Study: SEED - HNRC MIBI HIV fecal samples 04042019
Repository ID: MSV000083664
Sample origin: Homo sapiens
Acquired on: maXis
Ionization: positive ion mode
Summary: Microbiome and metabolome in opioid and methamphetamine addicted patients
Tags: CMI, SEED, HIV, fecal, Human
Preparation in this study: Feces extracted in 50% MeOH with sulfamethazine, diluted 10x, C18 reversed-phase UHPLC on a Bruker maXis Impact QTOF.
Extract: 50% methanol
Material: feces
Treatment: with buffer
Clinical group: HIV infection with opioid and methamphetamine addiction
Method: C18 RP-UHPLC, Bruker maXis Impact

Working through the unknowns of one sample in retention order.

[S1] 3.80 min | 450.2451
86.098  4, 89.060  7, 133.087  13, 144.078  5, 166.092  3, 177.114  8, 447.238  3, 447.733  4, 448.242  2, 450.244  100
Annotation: Fragments with one fitting formula: 89.060 C4H9O2+, 86.098 C5H12N+. Often a marker: 89.060 (polyethylene glycol unit), 86.098 (leucine or isoleucine immonium); isomers are possible. Formula: undetermined. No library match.

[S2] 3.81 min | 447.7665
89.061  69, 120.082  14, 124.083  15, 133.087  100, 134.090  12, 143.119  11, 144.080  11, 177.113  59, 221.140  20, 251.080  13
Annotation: Fragments with one fitting formula: 120.082 C8H10N+, 89.061 C4H9O2+. Often a marker: 89.061 (polyethylene glycol unit); isomers are possible. Formula: undetermined. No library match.

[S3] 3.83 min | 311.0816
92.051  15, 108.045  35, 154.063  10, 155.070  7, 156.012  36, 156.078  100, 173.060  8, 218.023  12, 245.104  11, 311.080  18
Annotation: Likely Sulfadimethoxine, COc1cc(NS(=O)(=O)c2ccc(N)cc2)nc(OC)n1 (C12H14N4O4S, [M+H]+). Likely class: Benzene and substituted derivatives. Confidence 0.79.
Possible structures for C12H14N4O4S [M+H]+ (probability): Sulfadimethoxine, COc1cc(NS(=O)(=O)c2ccc(N)cc2)nc(OC)n1 (0.79) | sulphamoprine, COc1cc(OC)nc(NS(=O)(=O)c2ccc(N)cc2)n1 (0.09) | Sulfadoxine, COc1ncnc(NS(=O)(=O)c2ccc(N)cc2)c1OC (0.05) | something else (0.07)
Peak assignments: 92.051 C6H6N+ | 108.045 C6H6NO+ | 154.063 C6H8N3O2+ | 156.012 C6H6NO2S+ | 156.078 C6H10N3O2+ | 218.023 C6H8N3O4S+ (loss of C6H7N) | 245.104 C12H13N4O2+ (loss of H2O2S) | 311.080 C12H15N4O4S+ precursor

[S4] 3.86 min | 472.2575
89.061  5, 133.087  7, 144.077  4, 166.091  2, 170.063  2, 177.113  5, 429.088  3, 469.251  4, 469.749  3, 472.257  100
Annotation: Fragments with one fitting formula: 144.077 C5H10N3O2+, 89.061 C4H9O2+. Often a marker: 89.061 (polyethylene glycol unit); isomers are possible. Formula: undetermined. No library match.

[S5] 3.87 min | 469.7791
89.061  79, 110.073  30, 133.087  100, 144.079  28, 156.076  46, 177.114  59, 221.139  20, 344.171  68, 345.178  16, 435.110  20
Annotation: Fragments with one fitting formula: 89.061 C4H9O2+. Often a marker: 89.061 (polyethylene glycol unit); isomers are possible. Formula: undetermined. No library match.

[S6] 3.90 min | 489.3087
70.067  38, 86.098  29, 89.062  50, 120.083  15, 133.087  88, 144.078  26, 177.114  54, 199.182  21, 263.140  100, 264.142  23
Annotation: Fragments with one fitting formula: 89.062 C4H9O2+, 70.067 C4H8N+. Often a marker: 89.062 (polyethylene glycol unit), 70.067 (proline immonium); isomers are possible. Formula: undetermined. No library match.

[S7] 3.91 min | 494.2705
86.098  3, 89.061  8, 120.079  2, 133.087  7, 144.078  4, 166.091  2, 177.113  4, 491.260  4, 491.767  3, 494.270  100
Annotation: Fragments with one fitting formula: 89.061 C4H9O2+, 86.098 C5H12N+. Often a marker: 89.061 (polyethylene glycol unit), 86.098 (leucine or isoleucine immonium); isomers are possible. Formula: undetermined. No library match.

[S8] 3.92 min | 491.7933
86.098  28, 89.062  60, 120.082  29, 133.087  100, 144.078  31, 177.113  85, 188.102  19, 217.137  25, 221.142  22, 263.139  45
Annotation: Fragments with one fitting formula: 120.082 C8H10N+, 86.098 C5H12N+. Often a marker: 120.082 (phenylalanine immonium), 86.098 (leucine or isoleucine immonium); isomers are possible. Formula: undetermined. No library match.

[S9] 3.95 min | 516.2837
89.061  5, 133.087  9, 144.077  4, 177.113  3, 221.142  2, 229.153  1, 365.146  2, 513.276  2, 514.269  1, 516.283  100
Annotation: Fragments with one fitting formula: 89.061 C4H9O2+. Often a marker: 89.061 (polyethylene glycol unit); isomers are possible. Formula: undetermined. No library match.

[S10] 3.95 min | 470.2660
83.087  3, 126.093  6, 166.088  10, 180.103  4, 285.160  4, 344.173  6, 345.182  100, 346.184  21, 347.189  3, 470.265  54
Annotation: Best ion formula, uncertain: C26H36N3O5+. May be an in-source fragment. Confidence 0.87.
Peak assignments: 126.093 C7H12NO+ | 166.088 C9H12NO2+ | 180.103 C10H14NO2+ | 345.182 C19H25N2O4+ | 470.265 C26H36N3O5+ precursor

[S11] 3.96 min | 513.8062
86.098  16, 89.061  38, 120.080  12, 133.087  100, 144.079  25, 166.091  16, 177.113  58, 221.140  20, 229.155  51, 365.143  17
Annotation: Fragments with one fitting formula: 89.061 C4H9O2+, 86.098 C5H12N+. Often a marker: 89.061 (polyethylene glycol unit), 86.098 (leucine or isoleucine immonium); isomers are possible. Formula: undetermined. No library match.

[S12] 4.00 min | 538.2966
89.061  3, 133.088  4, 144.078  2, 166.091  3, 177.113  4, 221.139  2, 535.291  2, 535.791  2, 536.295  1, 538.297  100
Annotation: Fragments with one fitting formula: 133.088 C6H13O3+, 89.061 C4H9O2+. Often a marker: 133.088 (polyethylene glycol unit), 89.061 (polyethylene glycol unit); isomers are possible. Formula: undetermined. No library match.

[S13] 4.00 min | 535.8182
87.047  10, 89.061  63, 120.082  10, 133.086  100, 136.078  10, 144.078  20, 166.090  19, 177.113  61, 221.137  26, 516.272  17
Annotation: Fragments with one fitting formula: 120.082 C8H10N+, 89.061 C4H9O2+. Often a marker: 89.061 (polyethylene glycol unit); isomers are possible. Formula: undetermined. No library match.

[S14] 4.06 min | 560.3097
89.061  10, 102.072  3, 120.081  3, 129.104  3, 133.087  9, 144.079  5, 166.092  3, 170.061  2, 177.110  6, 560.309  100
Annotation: Fragments with one fitting formula: 89.061 C4H9O2+. Often a marker: 89.061 (polyethylene glycol unit); isomers are possible. Formula: undetermined. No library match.

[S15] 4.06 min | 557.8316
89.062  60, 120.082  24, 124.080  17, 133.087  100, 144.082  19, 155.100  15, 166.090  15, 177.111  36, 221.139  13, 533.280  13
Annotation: Fragments with one fitting formula: 144.082 C10H10N+, 120.082 C8H10N+. Often a marker: 120.082 (phenylalanine immonium); isomers are possible. Formula: undetermined. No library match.

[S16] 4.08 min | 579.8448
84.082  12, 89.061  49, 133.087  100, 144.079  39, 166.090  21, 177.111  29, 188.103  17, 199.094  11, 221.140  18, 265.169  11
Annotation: Fragments with one fitting formula: 89.061 C4H9O2+, 84.082 C5H10N+. Often a marker: 89.061 (polyethylene glycol unit); isomers are possible. Formula: undetermined. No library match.

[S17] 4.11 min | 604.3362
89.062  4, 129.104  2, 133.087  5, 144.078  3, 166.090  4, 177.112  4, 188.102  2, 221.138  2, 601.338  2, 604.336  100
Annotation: Fragments with one fitting formula: 129.104 C6H13N2O+, 89.062 C4H9O2+. Often a marker: 89.062 (polyethylene glycol unit); isomers are possible. Formula: undetermined. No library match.

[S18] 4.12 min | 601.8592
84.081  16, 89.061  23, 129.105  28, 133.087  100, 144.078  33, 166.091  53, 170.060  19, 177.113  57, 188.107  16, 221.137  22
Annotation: Fragments with one fitting formula: 89.061 C4H9O2+, 84.081 C5H10N+. Often a marker: 89.061 (polyethylene glycol unit), 84.081 (lysine or pipecolate immonium); isomers are possible. Formula: undetermined. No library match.

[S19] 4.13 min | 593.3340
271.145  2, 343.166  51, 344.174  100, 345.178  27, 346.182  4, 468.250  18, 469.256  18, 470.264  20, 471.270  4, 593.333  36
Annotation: Ion C33H45N4O6+, likely [M+H]+ of C33H44N4O6; structure open. Likely class: Tetrapyrroles and derivatives. Confidence 0.88.
Possible structures for C33H44N4O6 [M+H]+ (probability): CCC1=C(C)C(=O)NC1CC1=NC(=Cc2[nH]c(CC3NC(=O)C(CC)C3C)c(C)c2CCC(=O)O)C(CCC(=O)O)=C1C (in silico) (0.12) | CCC=C(C)C(Cc1[nH]c(C=C2N=C(CC3NC(=O)C(C)=C3CC)C(C)=C2CCC(=O)O)c(CCC(=O)O)c1C)NC=O (0.04) | something else (0.84)
Peak assignments: 468.250 C26H34N3O5+ | 469.256 C30H33N2O3+ | 593.333 C33H45N4O6+ precursor

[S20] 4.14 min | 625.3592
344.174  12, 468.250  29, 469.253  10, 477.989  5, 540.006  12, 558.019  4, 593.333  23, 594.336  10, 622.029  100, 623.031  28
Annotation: The ion is C34H49N4O7+. This scan alone may not settle the call. Some main peaks are unassigned, so the spectrum may be mixed.

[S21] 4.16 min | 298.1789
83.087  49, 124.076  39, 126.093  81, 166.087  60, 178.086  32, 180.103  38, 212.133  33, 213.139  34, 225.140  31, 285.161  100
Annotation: Fragments with one fitting formula: 83.087 C6H11+. Formula: undetermined. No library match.

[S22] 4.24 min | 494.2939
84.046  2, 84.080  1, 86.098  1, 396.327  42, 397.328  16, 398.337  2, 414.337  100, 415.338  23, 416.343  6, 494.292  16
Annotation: Ion C27H44NO5S+, likely [M+H]+ of C27H43NO5S; structure open. Confidence 0.81.
Peak assignments: 396.327 C27H42NO+ (loss of H2O4S) | 414.337 C27H44NO2+ (loss of SO3) | 494.292 C27H44NO5S+ precursor

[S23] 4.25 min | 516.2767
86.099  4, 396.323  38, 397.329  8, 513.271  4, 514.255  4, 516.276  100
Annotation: Best ion formula, uncertain: C27H43NNaO5S+. Another ion of the same compound would help confirm this.

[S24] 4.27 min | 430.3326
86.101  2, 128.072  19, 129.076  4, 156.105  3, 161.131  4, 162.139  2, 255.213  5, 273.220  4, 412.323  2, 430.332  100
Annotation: The ion is C27H44NO3+. This scan alone may not settle the call. Confidence 0.94.
Peak assignments: 128.072 C6H10NO2+ | 255.213 C19H27+ | 412.323 C27H42NO2+ (loss of H2O) | 430.332 C27H44NO3+ precursor

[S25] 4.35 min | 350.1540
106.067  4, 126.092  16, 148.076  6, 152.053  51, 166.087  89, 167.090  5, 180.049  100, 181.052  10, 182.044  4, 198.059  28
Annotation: Tentative formulas, best first: C17H24N3O3S+ 0.49. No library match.

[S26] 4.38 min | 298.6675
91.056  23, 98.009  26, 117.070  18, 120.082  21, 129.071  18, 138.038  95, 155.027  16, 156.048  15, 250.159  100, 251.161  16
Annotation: Fragments with one fitting formula: 91.056 C7H7+. Often a marker: 91.056 (benzyl or tropylium); isomers are possible. Formula: undetermined. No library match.

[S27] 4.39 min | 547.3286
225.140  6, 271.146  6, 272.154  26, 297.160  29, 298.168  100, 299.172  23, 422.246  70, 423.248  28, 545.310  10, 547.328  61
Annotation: Best ion formula, uncertain: C32H43N4O4+. This scan alone may not settle the call. Confidence 0.70.
Peak assignments: 225.140 C15H17N2+ | 271.146 C16H19N2O2+ | 272.154 C16H20N2O2+• | 298.168 C18H22N2O2+• | 422.246 C25H32N3O3+ | 547.328 C32H43N4O4+ precursor

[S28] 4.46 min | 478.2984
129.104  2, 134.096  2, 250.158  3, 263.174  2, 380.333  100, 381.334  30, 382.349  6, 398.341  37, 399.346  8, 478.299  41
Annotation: Best ion formula, uncertain: C27H44NO4S+. Likely class: Steroids and steroid derivatives. Confidence 0.63.
Peak assignments: 380.333 C27H42N+ (loss of H2O4S) | 382.349 C27H44N+ (loss of O4S) | 478.299 C27H44NO4S+ precursor

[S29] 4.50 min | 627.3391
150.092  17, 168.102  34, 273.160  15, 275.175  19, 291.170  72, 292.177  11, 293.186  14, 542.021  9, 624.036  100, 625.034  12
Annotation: Ion C33H47N4O8+, likely [M+H]+ of C33H46N4O8; structure open. Likely class: Tetrapyrroles and derivatives. This scan alone may not settle the call. Confidence 0.85.
Peak assignments: 150.092 C9H12NO+ | 168.102 C9H14NO2+ | 273.160 C16H21N2O2+ | 292.177 C13H26NO6+

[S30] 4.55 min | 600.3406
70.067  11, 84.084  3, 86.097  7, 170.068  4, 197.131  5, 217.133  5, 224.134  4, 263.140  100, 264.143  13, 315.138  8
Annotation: Best ion formula, uncertain: C31H46N5O7+. Confidence 0.77.
Peak assignments: 86.097 C5H12N+ | 197.131 C10H17N2O2+ | 263.140 C14H19N2O3+

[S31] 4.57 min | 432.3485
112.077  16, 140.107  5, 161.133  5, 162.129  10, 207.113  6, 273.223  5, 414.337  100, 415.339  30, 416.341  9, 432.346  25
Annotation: Tentatively CC1CNC2C(C)C3C(CC4C5CCC6CC(O)CCC6(C)C5CCC43C)OC2(O)C1 or a related isomer (C27H45NO3, [M+H]+). Likely class: Steroids and steroid derivatives. Confidence 0.51.
Possible structures for C27H45NO3 [M+H]+ (probability): CC1CNC2C(C)C3C(CC4C5CCC6CC(O)CCC6(C)C5CCC43C)OC2(O)C1 (0.35) | CC1CNC2(CC1O)OC1CC3C4CCC5CC(O)CCC5(C)C4CCC3(C)C1C2C (0.06) | Peimine, CC1CCC2N(C1)CC1C3CC4C(CC(O)C5CC(O)CCC54C)C3CCC1C2(C)O (0.03) | something else (0.56)
Peak assignments: 112.077 C6H10NO+ | 140.107 C8H14NO+ | 161.133 C12H17+ | 162.129 C11H16N+ | 273.223 C19H29O+ | 414.337 C27H44NO2+ (loss of H2O) | 432.346 C27H46NO3+ precursor

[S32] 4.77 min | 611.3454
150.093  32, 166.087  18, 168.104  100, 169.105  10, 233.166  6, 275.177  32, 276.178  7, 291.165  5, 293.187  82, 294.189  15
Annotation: Best ion formula, uncertain: C33H47N4O7+. Likely class: Tetrapyrroles and derivatives. Confidence 0.85.
Peak assignments: 150.093 C9H12NO+ | 166.087 C9H12NO2+ | 168.104 C9H14NO2+ | 233.166 C14H21N2O+ | 275.177 C16H23N2O2+ | 293.187 C16H25N2O3+

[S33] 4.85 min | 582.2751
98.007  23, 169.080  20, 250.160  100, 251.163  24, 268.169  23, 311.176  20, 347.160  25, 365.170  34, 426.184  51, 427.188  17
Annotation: Tentatively CNC(=O)NC(C(=O)NC(Cc1ccccc1)CC(O)C(Cc1ccccc1)NC(=O)OCc1cncs1)C(C)C (C30H39N5O5S, [M+H]+). Likely class: Carboxylic acids and derivatives. Confidence 0.64.
Possible structures for C30H39N5O5S [M+H]+ (probability): CNC(=O)NC(C(=O)NC(Cc1ccccc1)CC(O)C(Cc1ccccc1)NC(=O)OCc1cncs1)C(C)C (0.64) | something else (0.36)
Peak assignments: 98.007 C4H4NS+ | 169.080 C8H13N2S+ | 426.184 C18H28N5O5S+

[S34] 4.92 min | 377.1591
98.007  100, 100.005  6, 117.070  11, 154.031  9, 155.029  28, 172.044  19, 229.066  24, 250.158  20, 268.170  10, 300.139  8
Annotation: Fragments with one fitting formula: 100.005 C3H2NO3+. Formula: undetermined. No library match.
